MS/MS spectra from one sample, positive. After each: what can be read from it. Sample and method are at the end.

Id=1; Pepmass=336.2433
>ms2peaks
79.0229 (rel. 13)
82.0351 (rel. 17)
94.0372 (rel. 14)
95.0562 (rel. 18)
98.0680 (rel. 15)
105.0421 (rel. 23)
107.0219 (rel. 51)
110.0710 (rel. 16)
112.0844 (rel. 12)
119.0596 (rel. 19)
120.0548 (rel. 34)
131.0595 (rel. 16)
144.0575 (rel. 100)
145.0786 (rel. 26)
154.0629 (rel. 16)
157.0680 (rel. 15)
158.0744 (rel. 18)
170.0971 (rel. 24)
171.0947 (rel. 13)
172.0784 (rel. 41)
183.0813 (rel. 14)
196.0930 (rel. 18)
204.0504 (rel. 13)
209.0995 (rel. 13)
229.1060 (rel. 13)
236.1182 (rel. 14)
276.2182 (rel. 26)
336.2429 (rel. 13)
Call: Low-mass fragments fit 170.0971 C12H12N+, 131.0595 C8H7N2+, 120.0548 C6H6N3+, 119.0596 C7H7N2+, 110.0710 C5H8N3+. Formula: undetermined. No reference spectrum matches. tR 3.8 min.

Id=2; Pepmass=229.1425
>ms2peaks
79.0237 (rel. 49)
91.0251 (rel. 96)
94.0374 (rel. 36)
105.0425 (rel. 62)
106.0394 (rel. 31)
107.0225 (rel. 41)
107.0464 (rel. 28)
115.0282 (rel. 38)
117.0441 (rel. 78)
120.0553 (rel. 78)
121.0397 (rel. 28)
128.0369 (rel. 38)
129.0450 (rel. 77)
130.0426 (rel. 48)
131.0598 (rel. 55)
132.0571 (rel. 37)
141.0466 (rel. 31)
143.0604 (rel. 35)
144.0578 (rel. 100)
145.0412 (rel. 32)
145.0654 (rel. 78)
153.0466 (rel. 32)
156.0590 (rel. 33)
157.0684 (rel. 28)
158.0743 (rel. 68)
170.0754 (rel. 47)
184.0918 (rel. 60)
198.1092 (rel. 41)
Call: Low-mass fragments fit 131.0598 C8H7N2+, 120.0553 C6H6N3+, 117.0441 C7H5N2+, 106.0394 C5H4N3+. Formula: undetermined. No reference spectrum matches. tR 4.1 min.

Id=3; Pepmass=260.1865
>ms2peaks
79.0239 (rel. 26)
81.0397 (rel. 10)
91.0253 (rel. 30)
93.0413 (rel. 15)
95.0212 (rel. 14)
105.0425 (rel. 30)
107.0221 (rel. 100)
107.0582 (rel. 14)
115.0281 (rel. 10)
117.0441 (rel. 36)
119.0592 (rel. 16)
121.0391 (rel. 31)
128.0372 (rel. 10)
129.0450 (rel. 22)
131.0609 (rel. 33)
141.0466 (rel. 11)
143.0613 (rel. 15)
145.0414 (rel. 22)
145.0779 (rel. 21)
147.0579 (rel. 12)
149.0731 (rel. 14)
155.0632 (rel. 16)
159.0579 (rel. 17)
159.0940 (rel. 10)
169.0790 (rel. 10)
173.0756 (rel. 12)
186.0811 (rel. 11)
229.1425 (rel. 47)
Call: Low-mass fragments fit 129.0450 C8H5N2+, 117.0441 C7H5N2+. Formula: undetermined. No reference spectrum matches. tR 4.1 min.

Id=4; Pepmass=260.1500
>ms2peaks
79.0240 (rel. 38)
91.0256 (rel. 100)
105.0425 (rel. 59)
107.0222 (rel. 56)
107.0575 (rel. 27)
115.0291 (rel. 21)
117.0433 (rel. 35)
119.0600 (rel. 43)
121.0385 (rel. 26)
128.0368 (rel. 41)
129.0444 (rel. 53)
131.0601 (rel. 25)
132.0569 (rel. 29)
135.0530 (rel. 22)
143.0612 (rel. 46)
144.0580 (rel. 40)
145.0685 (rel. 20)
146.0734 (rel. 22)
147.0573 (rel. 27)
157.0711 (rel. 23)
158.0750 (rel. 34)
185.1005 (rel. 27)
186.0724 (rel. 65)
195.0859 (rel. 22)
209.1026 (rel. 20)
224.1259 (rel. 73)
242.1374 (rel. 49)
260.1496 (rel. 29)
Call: Low-mass fragments fit 131.0601 C8H7N2+, 129.0444 C8H5N2+, 119.0600 C7H7N2+. Formula: undetermined. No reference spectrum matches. tR 4.0 min.

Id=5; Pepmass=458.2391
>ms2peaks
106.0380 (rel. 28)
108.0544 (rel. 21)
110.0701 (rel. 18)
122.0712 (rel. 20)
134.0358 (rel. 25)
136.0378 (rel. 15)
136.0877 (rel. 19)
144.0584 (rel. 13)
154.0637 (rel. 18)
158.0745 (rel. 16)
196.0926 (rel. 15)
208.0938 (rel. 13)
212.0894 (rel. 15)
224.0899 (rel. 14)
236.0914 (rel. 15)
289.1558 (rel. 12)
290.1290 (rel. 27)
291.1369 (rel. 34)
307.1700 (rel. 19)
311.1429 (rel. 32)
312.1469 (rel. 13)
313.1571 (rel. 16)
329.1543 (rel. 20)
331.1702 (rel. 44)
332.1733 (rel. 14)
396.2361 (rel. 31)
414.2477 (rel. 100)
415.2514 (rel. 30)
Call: Losses from the precursor: CO2 to 414.2477. Low-mass fragments fit 122.0712 C6H8N3+. Formula: undetermined. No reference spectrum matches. tR 4.1 min.

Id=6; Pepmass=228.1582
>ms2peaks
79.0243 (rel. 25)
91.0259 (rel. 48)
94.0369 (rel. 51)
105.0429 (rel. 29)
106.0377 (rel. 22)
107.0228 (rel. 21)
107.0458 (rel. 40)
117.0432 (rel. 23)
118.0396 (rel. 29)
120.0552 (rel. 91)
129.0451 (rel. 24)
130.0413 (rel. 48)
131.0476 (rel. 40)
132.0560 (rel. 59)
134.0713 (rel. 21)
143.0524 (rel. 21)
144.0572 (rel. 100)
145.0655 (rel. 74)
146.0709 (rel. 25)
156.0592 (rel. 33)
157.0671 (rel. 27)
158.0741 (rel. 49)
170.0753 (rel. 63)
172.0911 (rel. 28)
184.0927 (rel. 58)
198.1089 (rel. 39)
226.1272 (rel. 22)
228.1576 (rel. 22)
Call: Formula: undetermined. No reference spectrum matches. tR 3.8 min.

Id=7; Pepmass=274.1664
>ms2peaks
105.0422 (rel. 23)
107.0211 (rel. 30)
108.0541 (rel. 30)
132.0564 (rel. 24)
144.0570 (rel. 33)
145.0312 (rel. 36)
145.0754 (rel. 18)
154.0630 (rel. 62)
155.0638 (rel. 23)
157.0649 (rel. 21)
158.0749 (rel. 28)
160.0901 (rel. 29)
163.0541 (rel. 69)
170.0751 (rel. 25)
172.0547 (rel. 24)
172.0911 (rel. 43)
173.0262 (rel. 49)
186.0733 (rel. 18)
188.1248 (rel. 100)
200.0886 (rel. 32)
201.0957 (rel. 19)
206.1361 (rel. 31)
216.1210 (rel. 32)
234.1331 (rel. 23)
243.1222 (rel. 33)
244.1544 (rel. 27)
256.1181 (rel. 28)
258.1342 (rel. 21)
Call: Losses from the precursor: CH2O to 244.1544. Low-mass fragments fit 145.0754 C9H9N2+. Formula: undetermined. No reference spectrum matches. tR 3.9 min.

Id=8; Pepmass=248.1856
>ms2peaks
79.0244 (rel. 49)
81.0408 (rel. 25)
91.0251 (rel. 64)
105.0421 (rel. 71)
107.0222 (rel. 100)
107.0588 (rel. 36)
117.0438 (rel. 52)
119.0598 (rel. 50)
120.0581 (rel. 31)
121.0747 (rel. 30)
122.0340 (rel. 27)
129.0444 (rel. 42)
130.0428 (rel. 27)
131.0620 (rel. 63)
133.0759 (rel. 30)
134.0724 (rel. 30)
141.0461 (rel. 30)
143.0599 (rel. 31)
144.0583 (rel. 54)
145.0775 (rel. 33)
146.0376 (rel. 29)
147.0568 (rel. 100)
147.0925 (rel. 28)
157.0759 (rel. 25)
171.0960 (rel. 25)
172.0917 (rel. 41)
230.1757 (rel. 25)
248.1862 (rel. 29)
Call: Losses from the precursor: H2O to 230.1757. Low-mass fragments fit 133.0759 C8H9N2+, 119.0598 C7H7N2+. Formula: undetermined. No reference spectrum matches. tR 3.8 min.

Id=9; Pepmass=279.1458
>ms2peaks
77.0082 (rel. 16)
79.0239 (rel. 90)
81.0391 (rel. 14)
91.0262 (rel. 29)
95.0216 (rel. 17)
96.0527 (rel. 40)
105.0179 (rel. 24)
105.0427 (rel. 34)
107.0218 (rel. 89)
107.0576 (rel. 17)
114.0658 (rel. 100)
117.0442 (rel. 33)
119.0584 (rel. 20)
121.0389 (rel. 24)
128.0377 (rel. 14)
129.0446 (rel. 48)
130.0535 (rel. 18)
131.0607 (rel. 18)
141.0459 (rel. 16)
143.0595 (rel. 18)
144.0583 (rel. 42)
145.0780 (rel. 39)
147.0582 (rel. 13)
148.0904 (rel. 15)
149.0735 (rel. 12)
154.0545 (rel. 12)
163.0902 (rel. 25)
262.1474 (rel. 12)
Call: Low-mass fragments fit 131.0607 C8H7N2+, 129.0446 C8H5N2+, 117.0442 C7H5N2+, 114.0658 C4H8N3O+. Formula: undetermined. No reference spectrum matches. tR 4.0 min.

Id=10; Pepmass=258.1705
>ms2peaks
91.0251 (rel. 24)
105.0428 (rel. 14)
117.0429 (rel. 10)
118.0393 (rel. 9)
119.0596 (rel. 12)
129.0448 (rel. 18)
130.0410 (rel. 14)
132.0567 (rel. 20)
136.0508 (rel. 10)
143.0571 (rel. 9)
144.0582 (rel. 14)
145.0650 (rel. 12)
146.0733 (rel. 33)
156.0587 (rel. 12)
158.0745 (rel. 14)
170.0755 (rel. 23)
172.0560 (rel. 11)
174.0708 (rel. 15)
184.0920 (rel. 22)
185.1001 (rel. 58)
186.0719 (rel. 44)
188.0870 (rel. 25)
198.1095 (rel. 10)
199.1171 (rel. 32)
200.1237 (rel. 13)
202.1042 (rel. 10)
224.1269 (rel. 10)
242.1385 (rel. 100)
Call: Fragment formulas: 242.1385 C12H20NO4+, 224.1269 C12H18NO3+, 145.0650 C10H9O+. Ion formula probably C13H24NO4+. Some main peaks are unassigned, so the spectrum may be mixed. tR 3.9 min.

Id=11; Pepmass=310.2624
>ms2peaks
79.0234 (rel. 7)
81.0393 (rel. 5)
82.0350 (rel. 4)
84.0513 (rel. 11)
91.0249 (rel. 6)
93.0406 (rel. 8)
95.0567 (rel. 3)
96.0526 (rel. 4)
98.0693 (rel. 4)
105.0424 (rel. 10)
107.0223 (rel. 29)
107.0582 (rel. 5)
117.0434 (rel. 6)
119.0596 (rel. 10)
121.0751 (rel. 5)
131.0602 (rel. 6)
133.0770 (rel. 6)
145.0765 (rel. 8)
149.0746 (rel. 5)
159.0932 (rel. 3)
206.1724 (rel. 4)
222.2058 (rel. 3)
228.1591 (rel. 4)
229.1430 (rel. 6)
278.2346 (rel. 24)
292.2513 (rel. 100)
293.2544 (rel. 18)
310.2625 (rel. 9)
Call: Losses from the precursor: H2O to 292.2513, CH4O to 278.2346. Formula: undetermined. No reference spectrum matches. tR 3.9 min.

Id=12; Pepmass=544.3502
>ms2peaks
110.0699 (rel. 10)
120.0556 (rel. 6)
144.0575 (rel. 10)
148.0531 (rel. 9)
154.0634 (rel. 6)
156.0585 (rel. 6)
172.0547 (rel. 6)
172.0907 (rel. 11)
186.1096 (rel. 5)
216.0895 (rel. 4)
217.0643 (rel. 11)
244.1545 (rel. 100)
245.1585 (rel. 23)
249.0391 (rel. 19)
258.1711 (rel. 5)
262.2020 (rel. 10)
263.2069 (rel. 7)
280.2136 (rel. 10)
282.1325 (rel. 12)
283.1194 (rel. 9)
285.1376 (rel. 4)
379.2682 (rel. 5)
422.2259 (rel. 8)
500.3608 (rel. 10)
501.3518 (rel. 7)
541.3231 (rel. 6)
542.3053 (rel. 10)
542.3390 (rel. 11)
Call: Losses from the precursor: CO2 to 500.3608. Low-mass fragments fit 120.0556 C6H6N3+. Formula: undetermined. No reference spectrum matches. tR 3.9 min.

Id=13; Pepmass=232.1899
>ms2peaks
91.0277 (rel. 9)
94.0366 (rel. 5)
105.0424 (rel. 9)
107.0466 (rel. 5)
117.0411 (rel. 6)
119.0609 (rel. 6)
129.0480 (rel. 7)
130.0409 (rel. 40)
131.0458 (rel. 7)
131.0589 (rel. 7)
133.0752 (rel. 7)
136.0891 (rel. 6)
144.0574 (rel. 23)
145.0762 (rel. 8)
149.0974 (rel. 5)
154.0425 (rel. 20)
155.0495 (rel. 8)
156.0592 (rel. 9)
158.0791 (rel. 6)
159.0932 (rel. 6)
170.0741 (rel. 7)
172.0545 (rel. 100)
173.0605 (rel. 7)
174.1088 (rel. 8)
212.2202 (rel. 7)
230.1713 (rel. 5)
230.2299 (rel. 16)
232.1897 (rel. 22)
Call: Formula: undetermined. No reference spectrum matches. tR 4.2 min.

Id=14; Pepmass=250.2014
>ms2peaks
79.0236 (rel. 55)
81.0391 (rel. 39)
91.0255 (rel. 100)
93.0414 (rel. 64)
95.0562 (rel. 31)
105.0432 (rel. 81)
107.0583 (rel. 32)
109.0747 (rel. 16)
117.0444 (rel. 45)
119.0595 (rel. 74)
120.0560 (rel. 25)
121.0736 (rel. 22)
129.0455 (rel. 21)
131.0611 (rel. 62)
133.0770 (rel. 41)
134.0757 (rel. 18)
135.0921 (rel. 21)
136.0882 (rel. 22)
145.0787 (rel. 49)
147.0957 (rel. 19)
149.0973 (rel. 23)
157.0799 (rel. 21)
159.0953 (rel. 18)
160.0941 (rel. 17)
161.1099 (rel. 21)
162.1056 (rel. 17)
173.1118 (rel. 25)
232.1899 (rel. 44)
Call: Losses from the precursor: H2O to 232.1899. Low-mass fragments fit 135.0921 C8H11N2+, 119.0595 C7H7N2+. Formula: undetermined. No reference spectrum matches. tR 4.1 min.

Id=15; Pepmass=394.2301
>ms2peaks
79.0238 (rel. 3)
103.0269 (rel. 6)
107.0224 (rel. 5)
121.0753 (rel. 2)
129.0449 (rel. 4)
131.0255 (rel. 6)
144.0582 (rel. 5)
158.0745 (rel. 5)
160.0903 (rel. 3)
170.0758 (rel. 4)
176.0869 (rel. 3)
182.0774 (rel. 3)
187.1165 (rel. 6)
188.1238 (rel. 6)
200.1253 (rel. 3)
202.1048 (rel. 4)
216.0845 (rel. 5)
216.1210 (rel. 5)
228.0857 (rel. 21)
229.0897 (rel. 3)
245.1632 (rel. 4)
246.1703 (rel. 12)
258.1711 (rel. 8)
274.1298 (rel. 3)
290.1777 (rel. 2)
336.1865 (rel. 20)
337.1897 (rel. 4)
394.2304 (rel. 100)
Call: Low-mass fragments fit 129.0449 C8H5N2+, 121.0753 C7H9N2+. Formula: undetermined. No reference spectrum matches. tR 4.1 min.

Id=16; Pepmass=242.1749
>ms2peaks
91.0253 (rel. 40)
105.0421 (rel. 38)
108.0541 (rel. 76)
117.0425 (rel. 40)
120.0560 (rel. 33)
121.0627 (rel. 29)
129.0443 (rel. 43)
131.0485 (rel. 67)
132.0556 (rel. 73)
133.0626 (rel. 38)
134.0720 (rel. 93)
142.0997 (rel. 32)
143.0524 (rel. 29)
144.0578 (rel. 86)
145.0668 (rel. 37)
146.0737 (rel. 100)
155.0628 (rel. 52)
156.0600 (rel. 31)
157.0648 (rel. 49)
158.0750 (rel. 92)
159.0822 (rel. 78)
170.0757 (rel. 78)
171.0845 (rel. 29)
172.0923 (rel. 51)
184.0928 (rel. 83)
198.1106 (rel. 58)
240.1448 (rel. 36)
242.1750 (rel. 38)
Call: Formula: undetermined. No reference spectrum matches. tR 3.9 min.

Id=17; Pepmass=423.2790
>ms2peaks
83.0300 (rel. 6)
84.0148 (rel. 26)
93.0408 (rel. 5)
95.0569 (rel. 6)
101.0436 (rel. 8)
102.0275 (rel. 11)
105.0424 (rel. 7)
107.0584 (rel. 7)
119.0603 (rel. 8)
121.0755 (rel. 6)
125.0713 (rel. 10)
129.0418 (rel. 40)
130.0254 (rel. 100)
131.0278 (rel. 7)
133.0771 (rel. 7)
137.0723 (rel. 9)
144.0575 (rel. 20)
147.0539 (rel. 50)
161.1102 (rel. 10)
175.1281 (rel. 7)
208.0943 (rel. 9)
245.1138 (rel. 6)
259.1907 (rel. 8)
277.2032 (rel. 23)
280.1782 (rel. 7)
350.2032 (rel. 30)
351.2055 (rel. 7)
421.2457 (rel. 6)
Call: Low-mass fragments fit 125.0713 C6H9N2O+, 121.0755 C7H9N2+, 119.0603 C7H7N2+. Formula: undetermined. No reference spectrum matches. tR 3.8 min.

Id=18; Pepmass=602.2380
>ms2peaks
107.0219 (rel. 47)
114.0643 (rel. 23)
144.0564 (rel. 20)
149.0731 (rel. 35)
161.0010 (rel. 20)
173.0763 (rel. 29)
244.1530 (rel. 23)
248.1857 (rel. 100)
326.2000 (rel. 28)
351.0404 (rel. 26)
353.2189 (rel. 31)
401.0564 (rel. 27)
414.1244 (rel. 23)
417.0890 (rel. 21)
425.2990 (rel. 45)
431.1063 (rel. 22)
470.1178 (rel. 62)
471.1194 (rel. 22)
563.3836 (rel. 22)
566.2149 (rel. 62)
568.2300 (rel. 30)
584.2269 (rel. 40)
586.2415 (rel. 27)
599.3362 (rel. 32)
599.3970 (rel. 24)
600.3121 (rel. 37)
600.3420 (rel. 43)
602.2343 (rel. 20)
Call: Losses from the precursor: H2O to 584.2269, 2 H2O to 566.2149. Formula: undetermined. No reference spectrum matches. tR 4.0 min.

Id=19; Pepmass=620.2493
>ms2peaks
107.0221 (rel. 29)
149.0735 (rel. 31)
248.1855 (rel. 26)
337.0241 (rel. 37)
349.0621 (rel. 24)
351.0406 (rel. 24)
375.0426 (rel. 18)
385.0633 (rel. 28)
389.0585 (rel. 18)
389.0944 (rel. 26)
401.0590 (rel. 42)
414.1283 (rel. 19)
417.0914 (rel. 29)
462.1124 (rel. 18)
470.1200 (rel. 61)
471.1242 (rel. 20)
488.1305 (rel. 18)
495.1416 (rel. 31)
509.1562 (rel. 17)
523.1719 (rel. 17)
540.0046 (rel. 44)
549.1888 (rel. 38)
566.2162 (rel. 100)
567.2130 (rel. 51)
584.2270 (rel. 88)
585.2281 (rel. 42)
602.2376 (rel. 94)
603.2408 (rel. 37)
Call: Losses from the precursor: H2O to 602.2376, 2 H2O to 584.2270, 3 H2O to 566.2162. Formula: undetermined. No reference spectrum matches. tR 3.9 min.

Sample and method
Organism or sample type: Chalciporus piperatus
Acquired on: impact HD
This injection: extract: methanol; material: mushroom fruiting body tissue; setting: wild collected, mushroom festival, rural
Dataset: Mount Pisgah Mushrooms 2019 Samples
Keywords: Mushrooms, Mount Pisgah
